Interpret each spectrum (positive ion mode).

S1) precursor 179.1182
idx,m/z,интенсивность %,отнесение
1,70.0655,46,C4H8N+ (C6H7NO lost)
2,84.0809,24,C5H10N+ (C5H5NO lost)
3,105.0334,18,C7H5O+ (C3H10N2 lost)
4,111.0918,73,C6H11N2+ (C4H4O lost)
5,111.9684,23,
6,121.0843,43,
7,122.0601,29,C7H8NO+ (C3H7N lost)
8,123.0441,20,
9,135.0557,31,C7H7N2O+ (C3H8 lost)
10,136.0761,68,C8H10NO+ (C2H5N lost)
11,138.0915,20,C8H12NO+ (C2H3N lost)
12,150.0552,43,
13,150.0918,26,C9H12NO+ (CH3N lost)
14,153.1023,25,C8H13N2O+ (C2H2 lost)
15,163.0865,55,C9H11N2O+ (CH4 lost)
16,163.1231,100,
17,164.0708,71,
18,164.1073,45,
-> Ion formula probably C10H15N2O+. May be an in-source fragment. It comes off at 42 s.

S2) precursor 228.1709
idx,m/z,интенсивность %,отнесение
1,70.0655,19,C4H8N+ (C7H14N2O2 lost)
2,72.0812,64,C4H10N+ (C7H12N2O2 lost)
3,84.0809,4,
4,86.0965,21,C5H12N+ (C6H10N2O2 lost)
5,112.0759,8,C6H10NO+ (C5H12N2O lost)
6,115.0869,57,C5H11N2O+ (C6H11NO lost)
7,116.0708,27,C5H10NO2+ (C6H12N2 lost)
8,129.1026,100,C6H13N2O+ (C5H9NO lost)
9,130.1060,3,
10,139.0502,3,
11,140.0712,4,
12,155.1174,3,
13,169.0975,6,C8H13N2O2+ (C3H9N lost)
14,183.1134,13,C9H15N2O2+ (C2H7N lost)
15,183.1500,7,C10H19N2O+ (CH3NO lost)
16,210.1242,11,
17,211.1086,7,
18,228.1703,3,C11H22N3O2+ precursor
-> Ion formula probably C11H22N3O2+. Likely class: Carboxylic acids and derivatives. It comes off at 44 s.

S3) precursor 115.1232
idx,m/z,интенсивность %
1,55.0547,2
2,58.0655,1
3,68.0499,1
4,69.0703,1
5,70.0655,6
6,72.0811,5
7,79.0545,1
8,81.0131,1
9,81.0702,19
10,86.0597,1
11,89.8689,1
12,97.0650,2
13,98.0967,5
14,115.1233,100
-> C6H15N2+; most likely C6H14N2 as [M+H]+. No structure assigned. It comes off at 43 s.

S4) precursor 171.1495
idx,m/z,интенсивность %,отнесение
1,55.0549,3,
2,60.0814,3,
3,70.0655,100,C4H8N+ (C5H11NO lost)
4,72.0811,5,C4H10N+ (C5H9NO lost)
5,83.0857,4,C6H11+ (C3H8N2O lost)
6,84.0443,4,
7,84.0809,4,
8,93.0699,3,
9,100.1122,7,C6H14N+ (C3H5NO lost)
10,111.0806,12,C7H11O+ (C2H8N2 lost)
11,112.0759,5,C6H10NO+ (C3H9N lost)
12,125.0961,7,C8H13O+ (CH6N2 lost)
13,126.0916,9,C7H12NO+ (C2H7N lost)
14,129.1028,3,
15,153.0660,3,
16,153.0910,3,
17,154.0865,7,
18,171.1494,50,C9H19N2O+ precursor
-> C9H19N2O+; most likely C9H18N2O as [M+H]+. No structure assigned. Likely class: Carboxylic acids and derivatives. It comes off at 48 s.

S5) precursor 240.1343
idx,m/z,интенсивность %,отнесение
1,70.0655,100,C4H8N+ (C7H10N2O3 lost)
2,72.0812,29,C4H10N+ (C7H8N2O3 lost)
3,84.0810,24,C5H10N+ (C6H8N2O3 lost)
4,86.0605,16,C4H8NO+ (C7H10N2O2 lost)
5,86.0967,20,C5H12N+ (C6H6N2O3 lost)
6,98.0602,11,C5H8NO+ (C6H10N2O2 lost)
7,112.0758,26,C6H10NO+ (C5H8N2O2 lost)
8,114.0553,12,C5H8NO2+ (C6H10N2O lost)
9,115.0871,24,C5H11N2O+ (C6H7NO2 lost)
10,116.0709,27,C5H10NO2+ (C6H8N2O lost)
11,126.0554,14,C6H8NO2+ (C5H10N2O lost)
12,127.0868,10,C6H11N2O+ (C5H7NO2 lost)
13,129.1026,68,C6H13N2O+ (C5H5NO2 lost)
14,140.0709,24,C7H10NO2+ (C4H8N2O lost)
15,143.1183,13,C7H15N2O+ (C4H3NO2 lost)
16,145.1339,16,
17,183.1500,10,
18,197.0929,9,C9H13N2O3+ (C2H5N lost)
-> Ion formula probably C11H18N3O3+. Likely class: Carboxylic acids and derivatives. This scan alone may not settle the call. It comes off at 43 s.

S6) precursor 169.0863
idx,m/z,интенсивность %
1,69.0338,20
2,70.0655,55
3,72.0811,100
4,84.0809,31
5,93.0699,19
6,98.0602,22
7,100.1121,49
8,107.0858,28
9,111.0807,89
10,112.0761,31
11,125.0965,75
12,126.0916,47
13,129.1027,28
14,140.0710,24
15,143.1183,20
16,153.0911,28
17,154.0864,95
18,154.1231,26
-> Losses from the precursor: CO2 to 125.0965. Low-mass fragments fit 140.0710 C7H10NO2+, 125.0965 C8H13O+, 112.0761 C6H10NO+, 111.0807 C7H11O+, 107.0858 C8H11+, 98.0602 C5H8NO+, 93.0699 C7H9+, 69.0338 C4H5O+. It comes off at 46 s.

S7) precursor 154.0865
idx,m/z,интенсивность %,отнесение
1,69.0703,9,C5H9+ (C3H3NO2 lost)
2,70.0655,24,C4H8N+ (C4H4O2 lost)
3,71.0495,11,C4H7O+ (C4H5NO lost)
4,86.0966,100,
5,95.0857,10,C7H11+ (CHNO2 lost)
6,96.0445,10,C5H6NO+ (C3H6O lost)
7,96.0807,8,C6H10N+ (C2H2O2 lost)
8,97.0648,25,C6H9O+ (C2H3NO lost)
9,98.0605,29,C5H8NO+ (C3H4O lost)
10,99.0442,9,C5H7O2+ (C3H5N lost)
11,110.0605,49,C6H8NO+ (C2H4O lost)
12,110.0965,18,C7H12N+ (CO2 lost)
13,112.0762,12,C6H10NO+ (C2H2O lost)
14,114.0553,20,C5H8NO2+ (C3H4 lost)
15,124.0760,14,C7H10NO+ (CH2O lost)
16,127.1236,11,
17,138.0917,56,
18,139.0865,11,
-> Ion formula probably C8H12NO2+. It comes off at 45 s.

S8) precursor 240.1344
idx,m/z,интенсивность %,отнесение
1,58.0655,11,C3H8N+ (C8H10N2O3 lost)
2,70.0656,77,C4H8N+ (C7H10N2O3 lost)
3,72.0812,24,C4H10N+ (C7H8N2O3 lost)
4,74.0968,9,C4H12N+ (C7H6N2O3 lost)
5,84.0810,22,C5H10N+ (C6H8N2O3 lost)
6,86.0601,10,C4H8NO+ (C7H10N2O2 lost)
7,86.0969,17,C5H12N+ (C6H6N2O3 lost)
8,98.0600,9,C5H8NO+ (C6H10N2O2 lost)
9,98.0965,14,C6H12N+ (C5H6N2O3 lost)
10,100.0759,13,C5H10NO+ (C6H8N2O2 lost)
11,115.0869,92,C5H11N2O+ (C6H7NO2 lost)
12,116.0710,39,C5H10NO2+ (C6H8N2O lost)
13,126.0554,11,C6H8NO2+ (C5H10N2O lost)
14,129.1026,100,C6H13N2O+ (C5H5NO2 lost)
15,183.1136,20,C9H15N2O2+ (C2H3NO lost)
16,197.1287,8,C10H17N2O2+ (HNCO lost)
17,224.1421,8,
18,225.1598,21,
-> C11H18N3O3+; most likely C11H17N3O3 as [M+H]+. No structure assigned. This scan alone may not settle the call. It comes off at 49 s.
Candidates for C11H17N3O3 [M+H]+, with the chance of each: O=C1CCC(C(=O)NCC(=O)N2CCCC2)N1 0.19 | something else 0.81

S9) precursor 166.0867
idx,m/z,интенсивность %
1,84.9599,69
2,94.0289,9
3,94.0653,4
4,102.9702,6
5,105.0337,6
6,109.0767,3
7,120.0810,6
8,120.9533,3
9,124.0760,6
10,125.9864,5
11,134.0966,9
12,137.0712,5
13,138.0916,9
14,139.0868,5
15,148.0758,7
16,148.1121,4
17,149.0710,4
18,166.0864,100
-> The ion is C9H12NO2+. It comes off at 47 s.

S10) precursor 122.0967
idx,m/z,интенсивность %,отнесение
1,67.0545,18,C5H7+ (C3H5N lost)
2,79.0545,26,C6H7+ (C2H5N lost)
3,80.0497,75,C5H6N+ (C3H6 lost)
4,81.0449,23,
5,81.0703,23,C6H9+ (C2H3N lost)
6,82.0654,33,C5H8N+ (C3H4 lost)
7,95.0602,17,
8,95.0856,14,C7H11+ (HCN lost)
9,96.0808,57,C6H10N+ (C2H2 lost)
10,106.0669,18,
11,106.0733,100,
-> C8H12N+; most likely C8H11N as [M+H]+. No structure assigned. It comes off at 41 s.
Candidates for C8H11N [M+H]+, with the chance of each: Phenethylamine, NCCc1ccccc1 0.10 | something else 0.90

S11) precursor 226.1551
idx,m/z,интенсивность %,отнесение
1,68.0499,2,
2,70.0655,100,C4H8N+ (C7H12N2O2 lost)
3,72.0812,2,
4,84.0444,2,
5,84.0810,3,
6,86.0966,16,C5H12N+ (C6H8N2O2 lost)
7,98.0602,5,C5H8NO+ (C6H12N2O lost)
8,100.0759,4,
9,103.0866,3,
10,112.0758,6,C6H10NO+ (C5H10N2O lost)
11,115.0868,10,C5H11N2O+ (C6H9NO lost)
12,116.0708,8,C5H10NO2+ (C6H10N2 lost)
13,124.0758,2,
14,129.1022,3,
15,140.0707,6,C7H10NO2+ (C4H10N2 lost)
16,183.1134,7,C9H15N2O2+ (C2H5N lost)
17,183.1503,7,C10H19N2O+ (HNCO lost)
18,211.1442,7,
-> Ion formula probably C11H20N3O2+. It comes off at 39 s.

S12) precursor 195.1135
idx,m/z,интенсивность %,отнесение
1,70.0656,79,C4H8N+ (C6H7NO2 lost)
2,72.0811,19,C4H10N+ (C6H5NO2 lost)
3,120.0812,48,C8H10N+ (C2H5NO2 lost)
4,125.0714,20,C6H9N2O+ (C4H6O lost)
5,129.1028,34,C6H13N2O+ (C4H2O lost)
6,134.0966,43,C9H12N+ (CH3NO2 lost)
7,137.0714,21,C7H9N2O+ (C3H6O lost)
8,137.1078,21,C8H13N2+ (C2H2O2 lost)
9,138.0556,23,C7H8NO2+ (C3H7N lost)
10,151.0868,64,C8H11N2O+ (C2H4O lost)
11,151.1234,18,C9H15N2+ (CO2 lost)
12,152.0711,21,C8H10NO2+ (C2H5N lost)
13,165.1026,28,C9H13N2O+ (CH2O lost)
14,166.0862,17,C9H12NO2+ (CH3N lost)
15,179.0818,84,C9H11N2O2+ (CH4 lost)
16,179.1181,100,
17,180.0851,19,
18,180.1019,21,
-> Ion formula probably C10H15N2O2+. It comes off at 46 s.

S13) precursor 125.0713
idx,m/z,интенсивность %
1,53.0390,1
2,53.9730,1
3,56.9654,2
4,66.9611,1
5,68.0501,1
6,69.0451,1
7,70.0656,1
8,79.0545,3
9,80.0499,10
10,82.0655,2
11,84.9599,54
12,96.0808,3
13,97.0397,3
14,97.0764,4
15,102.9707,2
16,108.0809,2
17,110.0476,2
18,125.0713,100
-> Ion formula probably C6H9N2O+. It comes off at 40 s.

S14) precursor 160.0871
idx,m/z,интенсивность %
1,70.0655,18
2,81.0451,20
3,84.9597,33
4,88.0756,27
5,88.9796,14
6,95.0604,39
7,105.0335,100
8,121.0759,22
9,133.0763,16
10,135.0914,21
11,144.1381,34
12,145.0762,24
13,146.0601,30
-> The ion is C9H10N3+. This scan alone may not settle the call. It comes off at 44 s.

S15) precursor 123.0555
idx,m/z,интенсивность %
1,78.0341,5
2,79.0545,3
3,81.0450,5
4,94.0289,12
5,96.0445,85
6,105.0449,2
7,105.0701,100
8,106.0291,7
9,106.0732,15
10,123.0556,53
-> C6H7N2O+; most likely C6H6N2O as [M+H]+. No structure assigned. It comes off at 45 s.

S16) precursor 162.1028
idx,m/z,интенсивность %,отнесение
1,70.0656,3,C4H8N+ (C5H4N2 lost)
2,80.0494,2,C5H6N+ (C4H6N2 lost)
3,81.0451,4,C4H5N2+ (C5H7N lost)
4,84.9599,4,
5,95.0606,15,C5H7N2+ (C4H5N lost)
6,105.0339,16,
7,135.0922,5,C8H11N2+ (HCN lost)
8,143.9971,3,
9,145.0758,3,C9H9N2+ (NH3 lost)
10,147.1664,2,
11,162.1028,100,C9H12N3+ precursor
-> The ion is C9H12N3+. It comes off at 49 s.

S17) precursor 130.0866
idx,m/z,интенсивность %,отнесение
1,56.0500,17,C3H6N+ (C3H6O2 lost)
2,57.0704,11,C4H9+ (C2H3NO2 lost)
3,67.0420,9,
4,67.0545,25,C5H7+ (CH5NO2 lost)
5,70.0655,56,C4H8N+ (C2H4O2 lost)
6,71.0495,48,C4H7O+ (C2H5NO lost)
7,78.9975,8,
8,84.0446,8,C4H6NO+ (C2H6O lost)
9,84.0810,36,C5H10N+ (CH2O2 lost)
10,85.0650,100,C5H9O+ (CH3NO lost)
11,88.0757,9,C4H10NO+ (C2H2O lost)
12,88.9526,15,
13,97.0077,16,
14,98.0602,41,C5H8NO+ (CH4O lost)
15,112.0758,35,C6H10NO+ (H2O lost)
16,112.1124,17,
17,113.0299,11,
18,130.0867,80,C6H12NO2+ precursor
-> C6H12NO2+; most likely C6H11NO2 as [M+H]+. No structure assigned. It comes off at 44 s.

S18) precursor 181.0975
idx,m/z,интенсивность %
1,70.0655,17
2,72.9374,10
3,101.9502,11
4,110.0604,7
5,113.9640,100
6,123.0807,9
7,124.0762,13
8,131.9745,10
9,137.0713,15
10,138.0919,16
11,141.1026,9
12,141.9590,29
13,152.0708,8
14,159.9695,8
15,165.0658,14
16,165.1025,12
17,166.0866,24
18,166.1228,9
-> The ion is C9H13N2O2+. This scan alone may not settle the call. Much of the strong signal is not assigned to this ion. It comes off at 45 s.

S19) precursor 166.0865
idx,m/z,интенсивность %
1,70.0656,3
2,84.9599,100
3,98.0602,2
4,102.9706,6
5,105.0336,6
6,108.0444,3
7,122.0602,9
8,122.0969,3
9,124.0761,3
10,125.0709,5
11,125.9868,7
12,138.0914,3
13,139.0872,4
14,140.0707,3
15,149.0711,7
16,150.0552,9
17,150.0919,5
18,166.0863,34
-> The ion is C9H12NO2+. This scan alone may not settle the call. Much of the strong signal is not assigned to this ion. It comes off at 47 s.

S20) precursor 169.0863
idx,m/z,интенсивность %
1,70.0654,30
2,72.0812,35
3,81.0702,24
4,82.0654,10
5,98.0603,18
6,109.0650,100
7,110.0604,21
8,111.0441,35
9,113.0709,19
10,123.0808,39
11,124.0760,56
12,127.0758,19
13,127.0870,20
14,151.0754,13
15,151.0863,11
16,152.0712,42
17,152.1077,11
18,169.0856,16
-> Losses from the precursor: H2O to 151.0754, C2H2O to 127.0758, CH2O2 to 123.0808, C2H4O2 to 109.0650. Low-mass fragments fit 127.0870 C6H11N2O+, 127.0758 C7H11O2+, 124.0760 C7H10NO+, 123.0808 C8H11O+, 113.0709 C5H9N2O+, 111.0441 C6H7O2+, 110.0604 C6H8NO+, 109.0650 C7H9O+, 98.0603 C5H8NO+, 81.0702 C6H9+. It comes off at 45 s.

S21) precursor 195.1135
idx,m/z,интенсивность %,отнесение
1,70.0656,77,C4H8N+ (C6H7NO2 lost)
2,98.0602,15,C5H8NO+ (C5H7NO lost)
3,120.0807,12,C8H10N+ (C2H5NO2 lost)
4,125.0708,12,C6H9N2O+ (C4H6O lost)
5,129.1024,11,C6H13N2O+ (C4H2O lost)
6,134.0966,10,C9H12N+ (CH3NO2 lost)
7,136.0757,11,C8H10NO+ (C2H5NO lost)
8,149.0706,9,C8H9N2O+ (C2H6O lost)
9,149.1079,18,C9H13N2+ (CH2O2 lost)
10,150.0555,16,C8H8NO2+ (C2H7N lost)
11,150.0913,9,C9H12NO+ (CH3NO lost)
12,151.0873,14,C8H11N2O+ (C2H4O lost)
13,177.0656,9,
14,177.1027,30,C10H13N2O+ (H2O lost)
15,178.0860,13,C10H12NO2+ (NH3 lost)
16,178.1221,17,
17,179.0818,23,C9H11N2O2+ (CH4 lost)
18,195.1130,100,C10H15N2O2+ precursor
-> C10H15N2O2+; most likely C10H14N2O2 as [M+H]+. No structure assigned. It comes off at 46 s.
Candidates for C10H14N2O2 [M+H]+, with the chance of each: O=C1C2CCCN2C(=O)C2CCCN12 0.30 | C=CCC1NC(=O)C2CCCN2C1=O 0.05 | O=C1NC2(CCC2)C(=O)N2CCCC12 0.04 | something else 0.61

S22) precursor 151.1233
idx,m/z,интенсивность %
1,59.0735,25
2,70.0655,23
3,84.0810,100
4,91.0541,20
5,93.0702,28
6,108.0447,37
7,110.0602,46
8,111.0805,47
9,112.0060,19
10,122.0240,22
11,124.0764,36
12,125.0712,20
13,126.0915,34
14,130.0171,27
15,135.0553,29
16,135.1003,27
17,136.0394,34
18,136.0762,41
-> Ion formula probably C9H15N2+. Much of the strong signal is not assigned to this ion. It comes off at 44 s.

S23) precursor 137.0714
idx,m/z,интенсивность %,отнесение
1,56.0502,6,C3H6N+ (C4H3NO lost)
2,67.0546,7,C5H7+ (C2H2N2O lost)
3,69.0703,8,C5H9+ (C2N2O lost)
4,70.0655,86,C4H8N+ (C3HNO lost)
5,79.0545,8,C6H7+ (CH2N2O lost)
6,80.0496,13,C5H6N+ (C2H3NO lost)
7,82.0654,20,C5H8N+ (C2HNO lost)
8,94.0653,18,C6H8N+ (HNCO lost)
9,96.0809,100,
10,97.0764,11,
11,98.0603,14,C5H8NO+ (C2HN lost)
12,110.0793,9,
13,110.0969,6,
14,112.0760,27,
15,122.0605,9,
-> Ion formula probably C7H9N2O+. It comes off at 50 s.
Candidates for C7H10N2O2 [M+H-H2O]+, with the chance of each: Cyclo-prolylglycine, O=C1NCC(=O)N2CCCC12 0.27 | something else 0.73

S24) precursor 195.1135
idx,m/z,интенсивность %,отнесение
1,70.0656,86,C4H8N+ (C6H7NO2 lost)
2,72.0812,17,C4H10N+ (C6H5NO2 lost)
3,98.0601,13,C5H8NO+ (C5H7NO lost)
4,120.0810,50,C8H10N+ (C2H5NO2 lost)
5,125.0711,37,C6H9N2O+ (C4H6O lost)
6,129.1024,39,C6H13N2O+ (C4H2O lost)
7,134.0967,46,C9H12N+ (CH3NO2 lost)
8,136.0759,17,C8H10NO+ (C2H5NO lost)
9,137.0713,13,C7H9N2O+ (C3H6O lost)
10,150.0553,15,C8H8NO2+ (C2H7N lost)
11,150.0918,17,C9H12NO+ (CH3NO lost)
12,151.0869,62,C8H11N2O+ (C2H4O lost)
13,177.1028,22,C10H13N2O+ (H2O lost)
14,178.0864,13,C10H12NO2+ (NH3 lost)
15,178.1214,24,
16,179.0818,100,C9H11N2O2+ (CH4 lost)
17,179.1178,38,
18,195.1129,85,C10H15N2O2+ precursor
-> C10H15N2O2+; most likely C10H14N2O2 as [M+H]+. No structure assigned. It comes off at 46 s.
Candidates for C10H14N2O2 [M+H]+, with the chance of each: O=C1C2CCCN2C(=O)C2CCCN12 0.14 | something else 0.86

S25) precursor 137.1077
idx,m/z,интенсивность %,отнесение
1,67.0546,19,C5H7+ (C3H6N2 lost)
2,68.0499,62,C4H6N+ (C4H7N lost)
3,70.0655,29,C4H8N+ (C4H5N lost)
4,72.0811,29,C4H10N+ (C4H3N lost)
5,80.0498,18,C5H6N+ (C3H7N lost)
6,83.0607,13,C4H7N2+ (C4H6 lost)
7,94.0653,49,C6H8N+ (C2H5N lost)
8,96.0684,18,
9,96.0809,100,C6H10N+ (C2H3N lost)
10,97.0651,13,
11,97.0762,24,C5H9N2+ (C3H4 lost)
12,98.0601,33,
13,110.0604,14,
14,111.0918,26,C6H11N2+ (C2H2 lost)
15,111.9686,26,
16,112.0759,23,
17,122.0605,40,
18,122.0965,27,
-> Ion formula probably C8H13N2+. It comes off at 45 s.

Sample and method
Species: Homo sapiens
Mass spectrometer: Q Exactive
Run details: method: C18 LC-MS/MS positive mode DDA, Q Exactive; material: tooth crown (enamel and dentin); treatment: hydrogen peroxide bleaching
Dataset: phase 3 300 human teeth samples
Keywords: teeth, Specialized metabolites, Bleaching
